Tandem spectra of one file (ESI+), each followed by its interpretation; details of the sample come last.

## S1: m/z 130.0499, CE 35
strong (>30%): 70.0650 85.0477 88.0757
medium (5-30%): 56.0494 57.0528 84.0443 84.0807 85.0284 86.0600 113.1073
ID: Ion formula C5H8NO3+; adduct and structure open. May be an in-source fragment. Some main peaks are unassigned, so the spectrum may be mixed. Eluted at 8.8 min.

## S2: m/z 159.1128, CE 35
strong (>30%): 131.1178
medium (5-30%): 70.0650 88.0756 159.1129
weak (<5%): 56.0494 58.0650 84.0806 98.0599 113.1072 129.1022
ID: Likely 4-(2-hydroxyethyl)piperazine-1-carbaldehyde, O=CN1CCN(CCO)CC1 (C7H14N2O2, [M+H]+). Eluted at 8.8 min.
Ranked candidates for C7H14N2O2 [M+H]+: 4-(2-hydroxyethyl)piperazine-1-carbaldehyde, O=CN1CCN(CCO)CC1, p=0.74 | 1-(2-hydroxyethyl)-3-methylpiperazin-2-one, CC1NCCN(CCO)C1=O, p=0.03 | none of these, p=0.23
Peak formulas, by exact mass: m/z 159.1129 C7H15N2O2+ precursor | m/z 131.1178 C6H15N2O+ loss of CO | m/z 98.0599 C5H8NO+ loss of C2H7NO | m/z 88.0756 C4H10NO+ loss of C3H5NO | m/z 70.0650 C4H8N+ loss of C3H7NO2

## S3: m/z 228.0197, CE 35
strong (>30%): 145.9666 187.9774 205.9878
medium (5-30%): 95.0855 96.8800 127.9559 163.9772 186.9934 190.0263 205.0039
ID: Likely inorganic or metal-containing ion. Eluted at 8.8 min.

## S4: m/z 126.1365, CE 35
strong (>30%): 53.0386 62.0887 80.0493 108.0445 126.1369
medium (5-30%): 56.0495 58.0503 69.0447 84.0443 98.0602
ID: No confident match or formula. Eluted at 8.8 min.

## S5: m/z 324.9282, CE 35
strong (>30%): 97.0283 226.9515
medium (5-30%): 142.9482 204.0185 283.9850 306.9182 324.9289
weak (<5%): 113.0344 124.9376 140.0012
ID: Likely inorganic or metal-containing ion. Eluted at 8.8 min.

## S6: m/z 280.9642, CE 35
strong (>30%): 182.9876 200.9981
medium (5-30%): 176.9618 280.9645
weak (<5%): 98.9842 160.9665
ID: Mass differences fit HPO3 to 200.9981, H3PO4 to 182.9876. Candidate ion formulas, none certain: C4H11O8P2S+ (95% of fragment height). Eluted at 8.8 min.

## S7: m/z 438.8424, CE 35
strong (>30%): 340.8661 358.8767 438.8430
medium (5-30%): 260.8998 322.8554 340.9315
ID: Likely inorganic or metal-containing ion. Eluted at 8.8 min.

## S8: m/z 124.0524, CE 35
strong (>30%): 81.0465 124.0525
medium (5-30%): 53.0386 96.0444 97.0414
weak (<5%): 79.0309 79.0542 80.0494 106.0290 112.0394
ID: Mass differences fit HCN to 97.0414, HNCO to 81.0465. By mass alone: 96.0444 C5H6NO+, 80.0494 C5H6N+, 53.0386 C4H5+. Eluted at 8.8 min.

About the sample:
Organism: Homo sapiens
Mass spectrometer: Thermo Orbitrap Fusion Lumos Tribrid
Material: pre-infusion CD19 CAR-T cells
Method: HILIC positive mode
Clinical group: leukemia
Run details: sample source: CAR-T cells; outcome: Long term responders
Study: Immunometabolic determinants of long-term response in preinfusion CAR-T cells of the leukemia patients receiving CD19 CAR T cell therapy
